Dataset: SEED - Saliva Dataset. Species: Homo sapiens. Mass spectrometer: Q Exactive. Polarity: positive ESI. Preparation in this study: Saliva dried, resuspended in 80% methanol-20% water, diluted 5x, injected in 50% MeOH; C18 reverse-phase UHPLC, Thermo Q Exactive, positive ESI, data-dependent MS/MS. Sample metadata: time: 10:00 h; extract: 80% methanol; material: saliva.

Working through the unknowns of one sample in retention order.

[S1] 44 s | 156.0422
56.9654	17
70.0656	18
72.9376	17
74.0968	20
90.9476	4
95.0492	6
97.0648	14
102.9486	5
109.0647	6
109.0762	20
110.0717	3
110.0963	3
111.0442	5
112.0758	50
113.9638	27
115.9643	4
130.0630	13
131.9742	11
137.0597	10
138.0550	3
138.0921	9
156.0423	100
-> Ion formula C8H7NNaO+; adduct and structure open. This ion alone may not settle the call. Some main peaks are unassigned, so the spectrum may be mixed.

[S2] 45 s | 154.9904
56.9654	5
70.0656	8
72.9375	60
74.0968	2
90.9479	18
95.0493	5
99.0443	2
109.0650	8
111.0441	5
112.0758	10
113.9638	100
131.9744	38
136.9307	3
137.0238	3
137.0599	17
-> Likely inorganic or metal-containing ion. Confidence 0.80.

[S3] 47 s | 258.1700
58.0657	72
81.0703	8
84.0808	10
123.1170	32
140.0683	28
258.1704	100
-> Ion C13H24NO4+, likely [M+H]+ of C13H23NO4; structure open. Confidence 0.89.
Chance of each structure for C13H23NO4 [M+H]+: 4-oxo-4-(2,2,6,6-tetramethylpiperidin-4-yl)oxybutanoic acid, CC1(C)CC(OC(=O)CCC(=O)O)CC(C)(C)N1: 0.36; COC(=O)CC(=O)OC1CC(C)(C)NC(C)(C)C1: 0.08; something else: 0.56
Peak assignments: 258.1704 C13H24NO4+ (precursor); 123.1170 C9H15+; 84.0808 C5H10N+; 81.0703 C6H9+; 58.0657 C3H8N+
